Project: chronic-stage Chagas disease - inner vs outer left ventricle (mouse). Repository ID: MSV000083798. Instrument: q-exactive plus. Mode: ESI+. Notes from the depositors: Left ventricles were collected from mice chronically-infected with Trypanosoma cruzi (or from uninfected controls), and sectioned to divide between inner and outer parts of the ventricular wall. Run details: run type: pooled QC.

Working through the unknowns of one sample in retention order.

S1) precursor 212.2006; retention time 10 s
196.2096	16
191.1497	2
183.1775	11
109.1014	7	C8H13+
102.0923	3
98.0975	2
97.1014	4	C7H13+
95.0858	13	C7H11+
85.1015	15	C6H13+
85.0656	3
84.0889	4
84.0811	9	C5H10N+
83.0859	9	C6H11+
81.0703	11	C6H9+
79.0215	4
71.0860	42	C5H11+
71.0496	6	C4H7O+
70.0738	4
70.0657	5	C4H8N+
69.0704	14	C5H9+
67.0548	10	C5H7+
61.0111	2
58.0660	2
57.0705	100	C4H9+
56.0582	3
55.0549	17	C4H7+
Assignment: Best ion formula, uncertain: C13H26NO+.

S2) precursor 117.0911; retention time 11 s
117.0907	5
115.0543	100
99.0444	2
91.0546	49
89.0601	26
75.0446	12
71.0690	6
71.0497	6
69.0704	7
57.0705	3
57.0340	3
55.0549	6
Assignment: Ion formula C6H13O2+; adduct and structure open. May be an in-source fragment.

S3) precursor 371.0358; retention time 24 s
371.0349	57	C10H13N4NaO8P+ precursor
326.9691	4
291.0158	4
280.9633	17
254.9850	5
234.9973	78
214.9538	4
212.9728	9
197.9519	8
177.1120	13
159.0275	87
154.9691	16
149.9607	4
133.0859	46
120.9661	100
119.0105	70	C5H4NaO2+
89.0601	87	C4H9O2+
72.9375	2
62.9822	2
Assignment: Ion formula C10H13N4NaO8P+; adduct and structure open.

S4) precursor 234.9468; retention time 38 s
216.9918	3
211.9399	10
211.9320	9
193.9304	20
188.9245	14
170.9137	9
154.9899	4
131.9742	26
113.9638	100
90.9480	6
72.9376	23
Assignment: Reads as inorganic or metal-containing ion.

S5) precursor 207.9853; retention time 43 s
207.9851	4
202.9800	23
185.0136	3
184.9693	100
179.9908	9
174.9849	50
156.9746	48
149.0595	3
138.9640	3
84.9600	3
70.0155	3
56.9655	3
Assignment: Reads as inorganic or metal-containing ion.

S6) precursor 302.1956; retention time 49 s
302.1953	74	C15H28NO5+ precursor
198.9289	3
148.0037	2
123.1169	22	C9H15+
102.0916	100	C5H12NO+
84.0812	10	C5H10N+
81.0704	22	C6H9+
62.0607	5	C2H8NO+
58.0657	2
Assignment: [M+H]+ of C15H27NO5; best candidate, uncertain: CC1(C)CC(OC(=O)CCC(=O)O)CC(C)(C)N1CCO.
Chance of each structure for C15H27NO5 [M+H]+: CC1(C)CC(OC(=O)CCC(=O)O)CC(C)(C)N1CCO: 0.63 | CC1(C)CC(O)CC(C)(C)N1CCOC(=O)CCC(=O)O: 0.05 | CCON1C(C)(C)CC(OC(=O)CCC(=O)O)CC1(C)C: 0.04 | CC(O)N1C(C)(C)CC(OC(=O)CCC(=O)O)CC1(C)C: 0.03 | other: 0.25

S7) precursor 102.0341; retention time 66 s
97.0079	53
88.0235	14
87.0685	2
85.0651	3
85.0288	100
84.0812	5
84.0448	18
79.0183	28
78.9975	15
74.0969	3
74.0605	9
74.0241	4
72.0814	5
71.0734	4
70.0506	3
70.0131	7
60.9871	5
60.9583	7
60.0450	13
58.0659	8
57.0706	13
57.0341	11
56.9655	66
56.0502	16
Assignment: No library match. No formula scored well.

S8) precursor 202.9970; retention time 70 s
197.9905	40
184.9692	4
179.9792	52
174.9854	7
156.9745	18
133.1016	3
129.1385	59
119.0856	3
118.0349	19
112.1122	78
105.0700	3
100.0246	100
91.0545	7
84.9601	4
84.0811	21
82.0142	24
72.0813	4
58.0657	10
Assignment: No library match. No formula scored well.

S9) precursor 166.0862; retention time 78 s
166.0858	10	C9H12NO2+ precursor
146.0408	3
142.9666	37
140.9859	3
138.0550	21	C7H8NO2+
137.9866	3
131.0494	3
124.0867	7
121.0649	4
120.0808	100	C8H10N+ phenylalanine immonium
119.9510	3
114.9707	6
113.9637	2
108.0446	4
107.0490	2
103.0543	7	C8H7+
102.0222	4
101.9406	3
95.0496	6	C6H7O+
93.0702	3
87.0445	4	C4H7O2+
84.9600	4
83.9303	8
67.0548	17	C5H7+
65.0392	4
56.9654	7
Assignment: Likely Phenylalanine, NC(Cc1ccccc1)C(=O)O (C9H11NO2, [M+H]+).
Chance of each structure for C9H11NO2 [M+H]+: Phenylalanine, NC(Cc1ccccc1)C(=O)O: 0.85 | other: 0.15

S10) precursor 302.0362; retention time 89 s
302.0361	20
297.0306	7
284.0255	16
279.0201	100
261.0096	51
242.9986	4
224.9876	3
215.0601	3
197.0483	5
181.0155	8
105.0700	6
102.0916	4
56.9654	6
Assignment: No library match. No formula scored well. Precursor loses H2O to 284.0255.

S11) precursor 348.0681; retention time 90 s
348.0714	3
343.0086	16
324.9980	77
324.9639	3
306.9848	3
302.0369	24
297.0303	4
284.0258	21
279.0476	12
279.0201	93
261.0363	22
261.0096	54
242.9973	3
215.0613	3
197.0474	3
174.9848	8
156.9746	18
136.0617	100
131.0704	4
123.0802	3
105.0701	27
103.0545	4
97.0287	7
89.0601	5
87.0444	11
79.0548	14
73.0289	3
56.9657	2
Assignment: Likely adenosine 5'-monophosphate, Nc1ncnc2c1ncn2C1OC(COP(=O)(O)O)C(O)C1O (C10H14N5O7P, [M+H]+). Much of the strong signal is not assigned to this ion.

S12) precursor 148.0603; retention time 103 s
131.0533	6
130.0494	15	C5H8NO3+
130.0287	6
124.9675	3
123.9645	6
120.0444	8
102.0551	22	C4H8NO2+
92.0497	6
85.0481	6
84.0448	100	C4H6NO+
64.9278	3
56.0501	5	C3H6N+
Assignment: Best ion formula, uncertain: C5H10NO4+. This spectrum alone may not be enough to confirm it.
Chance of each structure for C5H9NO4 [M+H]+: glutamic acid, NC(CCC(=O)O)C(=O)O: 0.56 | other: 0.44

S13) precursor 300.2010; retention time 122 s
294.9924	5
283.1744	70	C12H27O7+
281.9872	12
276.9820	18
258.9700	2
239.1488	4
211.0051	3
208.9888	3
195.9807	2
195.1223	4
195.0102	6
192.9945	8
180.9947	3
179.0152	5
178.9789	2
177.1119	17
176.9994	3
151.0211	13
133.0858	48
123.0263	5
121.0647	2
105.0701	11	C8H9+
95.0493	2
91.0545	4
89.0601	100	C4H9O2+ from *CCOCCO
87.0446	2
72.9376	4
55.9350	2
Assignment: Likely Hexaethylene glycol, OCCOCCOCCOCCOCCOCCO (C12H26O7, [M+NH4]+). Class: Organooxygen compounds.
Chance of each structure for C12H26O7 [M+NH4]+: Hexaethylene glycol, OCCOCCOCCOCCOCCOCCO: 0.89 | other: 0.11

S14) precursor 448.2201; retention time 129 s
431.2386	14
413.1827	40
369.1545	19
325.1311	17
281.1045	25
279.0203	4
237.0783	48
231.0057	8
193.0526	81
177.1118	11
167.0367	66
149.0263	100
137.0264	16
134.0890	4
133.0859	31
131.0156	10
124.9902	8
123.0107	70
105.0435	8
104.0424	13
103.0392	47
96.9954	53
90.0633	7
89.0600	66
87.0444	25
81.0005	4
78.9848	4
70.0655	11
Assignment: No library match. No formula scored well. Small ions: 103.0392 C4H7O3+, 89.0600 C4H9O2+, 87.0444 C4H7O2+, 70.0655 C4H8N+. Commonly read as 89.0600 (polyethylene glycol unit), though other structures fit.

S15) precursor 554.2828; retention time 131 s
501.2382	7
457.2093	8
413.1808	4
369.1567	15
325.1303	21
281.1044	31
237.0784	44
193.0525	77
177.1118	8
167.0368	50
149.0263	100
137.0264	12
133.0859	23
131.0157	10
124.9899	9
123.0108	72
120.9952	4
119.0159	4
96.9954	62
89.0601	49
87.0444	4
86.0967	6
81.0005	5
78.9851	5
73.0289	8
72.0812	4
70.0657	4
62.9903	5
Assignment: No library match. No formula scored well. Small ions: 89.0601 C4H9O2+, 86.0967 C5H12N+, 73.0289 C3H5O2+. Commonly read as 89.0601 (polyethylene glycol unit), though other structures fit.

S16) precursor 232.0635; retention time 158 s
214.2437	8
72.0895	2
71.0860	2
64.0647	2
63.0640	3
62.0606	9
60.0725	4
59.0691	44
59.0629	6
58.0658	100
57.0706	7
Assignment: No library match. No formula scored well. Small ions: 62.0606 C2H8NO+, 58.0658 C3H8N+, 57.0706 C4H9+.

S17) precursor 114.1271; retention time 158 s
114.1279	99	C7H16N+ precursor
96.0814	39
86.0966	21	C5H12N+
79.0546	33
69.0704	100	C5H9+
58.0659	28	C3H8N+
Assignment: [M+H]+ of C7H15N; best candidate, uncertain: N-ethylpiperidine, CCN1CCCCC1.
Chance of each structure for C7H15N [M+H]+: N-ethylpiperidine, CCN1CCCCC1: 0.51 | N,N,2-trimethylcyclobutan-1-amine, CC1CCC1N(C)C: 0.03 | other: 0.46

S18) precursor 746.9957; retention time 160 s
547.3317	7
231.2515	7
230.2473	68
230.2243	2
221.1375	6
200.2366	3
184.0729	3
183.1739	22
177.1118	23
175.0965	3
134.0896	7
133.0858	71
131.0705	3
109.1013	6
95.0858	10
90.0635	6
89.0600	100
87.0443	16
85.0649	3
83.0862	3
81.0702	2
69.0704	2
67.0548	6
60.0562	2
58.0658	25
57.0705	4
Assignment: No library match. No formula scored well. Small ions: 109.1013 C8H13+, 95.0858 C7H11+, 89.0600 C4H9O2+, 87.0443 C4H7O2+, 67.0548 C5H7+, 58.0658 C3H8N+. Commonly read as 89.0600 (polyethylene glycol unit), though other structures fit.

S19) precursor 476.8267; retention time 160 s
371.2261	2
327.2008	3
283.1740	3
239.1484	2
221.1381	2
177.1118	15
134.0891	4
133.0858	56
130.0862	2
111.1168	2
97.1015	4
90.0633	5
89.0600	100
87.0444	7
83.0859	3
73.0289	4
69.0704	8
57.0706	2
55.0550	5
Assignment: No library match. No formula scored well. Small ions: 89.0600 C4H9O2+, 87.0444 C4H7O2+, 69.0704 C5H9+. Commonly read as 89.0600 (polyethylene glycol unit), though other structures fit.
